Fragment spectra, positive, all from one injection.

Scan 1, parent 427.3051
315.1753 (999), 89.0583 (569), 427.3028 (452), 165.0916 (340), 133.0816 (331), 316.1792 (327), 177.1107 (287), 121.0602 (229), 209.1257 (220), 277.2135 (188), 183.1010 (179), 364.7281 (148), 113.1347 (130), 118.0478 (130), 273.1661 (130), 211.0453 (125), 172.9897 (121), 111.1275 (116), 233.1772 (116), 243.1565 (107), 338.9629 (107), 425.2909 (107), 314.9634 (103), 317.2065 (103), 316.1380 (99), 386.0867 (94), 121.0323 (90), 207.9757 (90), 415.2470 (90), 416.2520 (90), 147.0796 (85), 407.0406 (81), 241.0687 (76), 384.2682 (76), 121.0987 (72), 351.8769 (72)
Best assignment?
Peaks explained: 277.2135 C18H29O2+, 273.1661 C14H25O5+, 243.1565 C13H23O4+, 183.1010 C10H15O3+. Best ion formula, uncertain: C24H43O6+. Much of the strong signal is not assigned to this ion. Retention 7.8 min.

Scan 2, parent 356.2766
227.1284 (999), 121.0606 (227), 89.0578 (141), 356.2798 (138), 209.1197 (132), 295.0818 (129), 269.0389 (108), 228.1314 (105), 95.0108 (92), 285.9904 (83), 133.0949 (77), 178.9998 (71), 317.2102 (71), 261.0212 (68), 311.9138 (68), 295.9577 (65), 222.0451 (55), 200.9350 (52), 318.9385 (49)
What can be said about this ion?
Best ion formula, uncertain: C20H38NO4+. A better scan would help confirm this. Confidence 0.82. Retention 7.8 min.

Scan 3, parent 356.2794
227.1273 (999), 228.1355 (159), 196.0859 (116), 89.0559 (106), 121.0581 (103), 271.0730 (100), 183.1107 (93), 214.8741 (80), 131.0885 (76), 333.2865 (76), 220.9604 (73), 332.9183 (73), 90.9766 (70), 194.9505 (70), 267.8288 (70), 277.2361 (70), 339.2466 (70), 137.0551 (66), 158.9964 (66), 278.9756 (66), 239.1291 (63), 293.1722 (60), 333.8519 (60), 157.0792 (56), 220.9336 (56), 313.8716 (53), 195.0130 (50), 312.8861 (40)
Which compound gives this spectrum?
Fragments: 277.2361 C15H33O4+, 227.1273 C12H19O4+. Best ion formula, uncertain: C20H38NO4+. Confidence 0.56. Retention 7.8 min.

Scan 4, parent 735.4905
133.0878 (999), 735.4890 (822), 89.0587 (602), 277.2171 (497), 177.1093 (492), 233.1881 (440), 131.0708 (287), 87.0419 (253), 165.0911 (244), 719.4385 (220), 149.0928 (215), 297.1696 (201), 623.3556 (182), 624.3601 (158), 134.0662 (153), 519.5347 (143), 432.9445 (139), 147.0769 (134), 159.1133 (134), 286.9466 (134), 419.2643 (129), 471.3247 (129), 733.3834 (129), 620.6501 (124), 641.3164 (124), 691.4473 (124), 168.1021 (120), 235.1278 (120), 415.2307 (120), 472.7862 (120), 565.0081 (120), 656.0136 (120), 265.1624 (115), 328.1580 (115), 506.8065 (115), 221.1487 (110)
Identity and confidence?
Best ion formula, uncertain: C38H71O13+. A better scan would help confirm this. Much of the strong signal is not assigned to this ion. Retention 7.9 min.

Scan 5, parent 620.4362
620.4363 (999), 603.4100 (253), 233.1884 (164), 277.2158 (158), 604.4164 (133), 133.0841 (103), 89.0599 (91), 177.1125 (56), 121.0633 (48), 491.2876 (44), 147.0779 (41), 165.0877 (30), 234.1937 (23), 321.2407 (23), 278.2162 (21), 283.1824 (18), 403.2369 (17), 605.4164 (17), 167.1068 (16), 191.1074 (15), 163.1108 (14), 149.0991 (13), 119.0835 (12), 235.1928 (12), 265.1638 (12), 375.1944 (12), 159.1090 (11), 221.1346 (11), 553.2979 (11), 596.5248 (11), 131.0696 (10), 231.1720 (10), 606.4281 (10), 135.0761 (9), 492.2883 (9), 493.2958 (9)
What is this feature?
Precursor loses NH3 to 603.4100. Main product ions: 603.4100 C32H59O10+, 277.2158 C18H29O2+, 89.0599 C4H9O2+. [M+NH4]+ of C32H58O10; best candidate, uncertain: Igepal CA, CC(C)(C)CC(C)(C)c1ccc(OCCOCCOCCOCCOCCOCCOCCOCCOCCO)cc1. Likely class: Benzene and substituted derivatives. Confidence 0.58. Retention 8.0 min.
Ranked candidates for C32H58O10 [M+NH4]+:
- Igepal CA, CC(C)(C)CC(C)(C)c1ccc(OCCOCCOCCOCCOCCOCCOCCOCCOCCO)cc1: 58%
- CCCCCCCCc1ccc(OCCOCCOCCOCCOCCOCCOCCOCCOCCO)cc1: 13%
- not listed: 29%

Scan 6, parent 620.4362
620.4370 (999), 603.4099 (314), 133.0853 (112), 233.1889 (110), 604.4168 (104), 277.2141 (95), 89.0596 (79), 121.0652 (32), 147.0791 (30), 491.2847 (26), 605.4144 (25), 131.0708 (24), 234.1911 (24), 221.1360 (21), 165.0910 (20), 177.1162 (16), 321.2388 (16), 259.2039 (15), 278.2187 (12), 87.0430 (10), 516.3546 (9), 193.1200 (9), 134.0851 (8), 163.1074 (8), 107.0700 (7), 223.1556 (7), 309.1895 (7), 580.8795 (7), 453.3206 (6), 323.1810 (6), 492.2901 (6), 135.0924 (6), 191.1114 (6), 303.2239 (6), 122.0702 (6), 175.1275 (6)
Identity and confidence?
Precursor loses NH3 to 603.4099. [M+NH4]+ of C32H58O10; best candidate, uncertain: Igepal CA, CC(C)(C)CC(C)(C)c1ccc(OCCOCCOCCOCCOCCOCCOCCOCCOCCO)cc1. Confidence 0.59. Retention 8.0 min.
Ranked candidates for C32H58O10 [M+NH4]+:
- Igepal CA, CC(C)(C)CC(C)(C)c1ccc(OCCOCCOCCOCCOCCOCCOCCOCCOCCO)cc1: 59%
- CCCCCCCCc1ccc(OCCOCCOCCOCCOCCOCCOCCOCCOCCO)cc1: 13%
- not listed: 28%

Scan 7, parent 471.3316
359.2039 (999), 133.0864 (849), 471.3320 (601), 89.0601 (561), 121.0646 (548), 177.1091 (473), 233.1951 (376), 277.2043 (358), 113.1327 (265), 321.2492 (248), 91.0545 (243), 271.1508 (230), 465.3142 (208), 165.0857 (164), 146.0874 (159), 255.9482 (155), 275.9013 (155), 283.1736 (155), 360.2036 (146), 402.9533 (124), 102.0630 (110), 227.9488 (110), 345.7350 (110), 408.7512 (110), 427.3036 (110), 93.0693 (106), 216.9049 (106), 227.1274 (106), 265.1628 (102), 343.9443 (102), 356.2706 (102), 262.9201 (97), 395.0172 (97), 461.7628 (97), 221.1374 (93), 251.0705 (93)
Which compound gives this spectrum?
Fragment formulas: 359.2039 C18H31O7+, 113.1327 C8H17+. Best ion formula, uncertain: C26H47O7+. Confidence 0.54. Retention 7.8 min.
Ranked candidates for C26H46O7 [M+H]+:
- CC(C)(C)CC(C)(C)c1ccc(OCCOCCOCCOCCOCCOCCO)cc1: 37%
- CCCCCCCCc1ccc(OCCOCCOCCOCCOCCOCCO)cc1: 4%
- CCCCCCCCOCCOCCOCCOCCOCCOCCOc1ccccc1: 3%
- not listed: 56%

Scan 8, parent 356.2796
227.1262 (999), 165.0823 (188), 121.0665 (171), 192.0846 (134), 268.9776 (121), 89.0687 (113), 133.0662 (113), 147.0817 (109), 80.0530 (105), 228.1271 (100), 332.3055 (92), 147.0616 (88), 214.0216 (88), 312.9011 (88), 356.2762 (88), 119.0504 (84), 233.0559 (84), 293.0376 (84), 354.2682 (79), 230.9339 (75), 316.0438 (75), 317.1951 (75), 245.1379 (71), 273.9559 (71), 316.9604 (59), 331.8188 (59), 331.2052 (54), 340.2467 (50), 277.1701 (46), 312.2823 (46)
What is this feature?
Fragment formulas: 340.2467 C19H34NO4+, 227.1262 C12H19O4+. Best ion formula, uncertain: C20H38NO4+. Retention 7.8 min.

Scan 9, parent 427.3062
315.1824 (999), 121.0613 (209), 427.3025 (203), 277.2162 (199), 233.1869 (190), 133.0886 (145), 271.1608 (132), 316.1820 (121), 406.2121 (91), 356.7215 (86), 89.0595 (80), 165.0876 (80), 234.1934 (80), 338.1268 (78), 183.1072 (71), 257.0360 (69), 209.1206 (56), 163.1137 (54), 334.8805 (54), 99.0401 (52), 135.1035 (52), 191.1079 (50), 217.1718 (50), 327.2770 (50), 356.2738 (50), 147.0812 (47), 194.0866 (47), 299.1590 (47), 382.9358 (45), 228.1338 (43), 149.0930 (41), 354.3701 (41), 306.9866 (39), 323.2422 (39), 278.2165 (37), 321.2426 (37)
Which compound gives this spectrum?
Best ion formula, uncertain: C24H43O6+. Another ion of the same compound would help confirm this. Retention 7.7 min.

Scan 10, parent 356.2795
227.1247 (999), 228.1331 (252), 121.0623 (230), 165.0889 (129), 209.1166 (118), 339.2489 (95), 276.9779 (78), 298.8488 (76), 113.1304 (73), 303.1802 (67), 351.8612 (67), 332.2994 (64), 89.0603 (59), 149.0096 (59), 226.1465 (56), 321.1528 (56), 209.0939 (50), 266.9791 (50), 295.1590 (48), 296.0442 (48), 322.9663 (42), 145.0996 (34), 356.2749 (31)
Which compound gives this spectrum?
Best ion formula, uncertain: C20H38NO4+. A better scan would help confirm this. Much of the strong signal is not assigned to this ion. Retention 7.8 min.

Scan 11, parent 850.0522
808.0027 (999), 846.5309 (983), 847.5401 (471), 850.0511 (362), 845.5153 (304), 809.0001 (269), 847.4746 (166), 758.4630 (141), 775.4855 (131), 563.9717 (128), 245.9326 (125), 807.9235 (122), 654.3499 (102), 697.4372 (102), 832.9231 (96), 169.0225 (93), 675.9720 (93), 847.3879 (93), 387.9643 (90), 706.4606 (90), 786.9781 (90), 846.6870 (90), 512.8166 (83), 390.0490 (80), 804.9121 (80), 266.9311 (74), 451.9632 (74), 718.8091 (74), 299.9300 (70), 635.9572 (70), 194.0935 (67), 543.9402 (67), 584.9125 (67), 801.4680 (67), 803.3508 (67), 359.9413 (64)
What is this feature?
Precursor loses C3H6 to 808.0027. Fragments with one fitting formula: 169.0225 C6H5N2O4+. Retention 8.0 min.

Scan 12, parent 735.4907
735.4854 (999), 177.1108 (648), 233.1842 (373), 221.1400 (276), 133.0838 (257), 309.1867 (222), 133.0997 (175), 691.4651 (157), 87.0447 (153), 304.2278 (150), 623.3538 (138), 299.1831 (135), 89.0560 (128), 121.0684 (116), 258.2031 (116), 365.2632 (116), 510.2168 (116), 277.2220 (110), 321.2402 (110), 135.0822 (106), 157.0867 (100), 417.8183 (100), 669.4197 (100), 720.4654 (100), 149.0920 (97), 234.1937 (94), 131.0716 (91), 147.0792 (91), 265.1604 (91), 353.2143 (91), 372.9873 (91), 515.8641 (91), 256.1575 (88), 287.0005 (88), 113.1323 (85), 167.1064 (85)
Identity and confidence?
Best ion formula, uncertain: C38H71O13+. A better scan would help confirm this. Retention 7.9 min.

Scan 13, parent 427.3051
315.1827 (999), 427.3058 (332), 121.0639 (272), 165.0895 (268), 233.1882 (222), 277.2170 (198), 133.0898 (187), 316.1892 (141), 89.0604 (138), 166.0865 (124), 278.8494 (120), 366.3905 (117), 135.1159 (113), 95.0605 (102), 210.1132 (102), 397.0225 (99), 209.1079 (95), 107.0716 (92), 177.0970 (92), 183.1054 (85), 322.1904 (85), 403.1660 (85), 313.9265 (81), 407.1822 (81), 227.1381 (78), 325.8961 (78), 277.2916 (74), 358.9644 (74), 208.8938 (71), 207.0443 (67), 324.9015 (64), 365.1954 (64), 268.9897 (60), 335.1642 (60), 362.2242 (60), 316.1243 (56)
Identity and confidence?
The ion is C24H43O6+. A better scan would help confirm this. Retention 7.9 min.

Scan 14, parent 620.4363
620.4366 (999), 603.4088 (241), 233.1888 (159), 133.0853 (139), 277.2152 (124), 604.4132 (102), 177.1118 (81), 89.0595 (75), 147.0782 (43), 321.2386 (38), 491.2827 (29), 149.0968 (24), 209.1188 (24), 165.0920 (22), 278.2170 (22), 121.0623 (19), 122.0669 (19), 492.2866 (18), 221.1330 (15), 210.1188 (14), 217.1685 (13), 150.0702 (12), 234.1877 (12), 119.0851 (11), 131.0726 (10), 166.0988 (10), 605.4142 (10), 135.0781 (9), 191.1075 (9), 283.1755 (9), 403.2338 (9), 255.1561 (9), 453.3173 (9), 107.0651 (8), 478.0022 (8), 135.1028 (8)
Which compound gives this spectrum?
Precursor loses NH3 to 603.4088. Fragments: 603.4088 C32H59O10+, 491.2827 C24H43O10+, 321.2386 C20H33O3+, 277.2152 C18H29O2+, 149.0968 C10H13O+, 89.0595 C4H9O2+. [M+NH4]+ of C32H58O10; best candidate, uncertain: Igepal CA, CC(C)(C)CC(C)(C)c1ccc(OCCOCCOCCOCCOCCOCCOCCOCCOCCO)cc1. Likely class: Benzene and substituted derivatives. Confidence 0.58. Retention 8.0 min.
Ranked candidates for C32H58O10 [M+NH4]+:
- Igepal CA, CC(C)(C)CC(C)(C)c1ccc(OCCOCCOCCOCCOCCOCCOCCOCCOCCO)cc1: 58%
- CCCCCCCCc1ccc(OCCOCCOCCOCCOCCOCCOCCOCCOCCO)cc1: 13%
- not listed: 29%

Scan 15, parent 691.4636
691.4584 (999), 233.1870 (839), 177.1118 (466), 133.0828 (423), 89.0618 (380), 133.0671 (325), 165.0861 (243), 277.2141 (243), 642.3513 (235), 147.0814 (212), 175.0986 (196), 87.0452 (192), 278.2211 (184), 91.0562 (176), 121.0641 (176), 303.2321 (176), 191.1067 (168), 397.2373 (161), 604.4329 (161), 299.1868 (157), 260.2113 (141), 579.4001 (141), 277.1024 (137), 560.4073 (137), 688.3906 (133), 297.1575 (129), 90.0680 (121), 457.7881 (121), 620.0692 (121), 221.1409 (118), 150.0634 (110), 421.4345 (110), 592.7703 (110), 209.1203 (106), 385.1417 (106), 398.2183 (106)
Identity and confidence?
Main product ions: 303.2321 C20H31O2+, 277.2141 C18H29O2+, 147.0814 C10H11O+, 87.0452 C4H7O2+. Best ion formula, uncertain: C36H67O12+. Much of the strong signal is not assigned to this ion. Retention 7.8 min.

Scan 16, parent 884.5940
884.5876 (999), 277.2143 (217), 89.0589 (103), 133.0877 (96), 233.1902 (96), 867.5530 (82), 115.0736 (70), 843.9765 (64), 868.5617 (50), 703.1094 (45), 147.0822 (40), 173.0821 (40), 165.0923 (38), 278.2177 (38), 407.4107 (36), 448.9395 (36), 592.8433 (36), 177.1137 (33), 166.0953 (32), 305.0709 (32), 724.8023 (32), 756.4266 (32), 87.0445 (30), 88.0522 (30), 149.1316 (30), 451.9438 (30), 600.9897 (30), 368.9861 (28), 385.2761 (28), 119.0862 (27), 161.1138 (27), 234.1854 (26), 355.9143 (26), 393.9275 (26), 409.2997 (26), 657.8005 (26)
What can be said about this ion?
Fragments with one fitting formula: 89.0589 C4H9O2+, 87.0445 C4H7O2+. Commonly read as 89.0589 (polyethylene glycol unit), though other structures fit. Retention 7.8 min.

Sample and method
Mass spectrometer: maXis 4G
Study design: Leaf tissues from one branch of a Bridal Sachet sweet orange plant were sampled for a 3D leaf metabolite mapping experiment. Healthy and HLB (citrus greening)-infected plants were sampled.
Sample: run type: blank
Project: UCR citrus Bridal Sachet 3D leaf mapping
Tags: citrus, orange, HLB, greening, leaf
MassIVE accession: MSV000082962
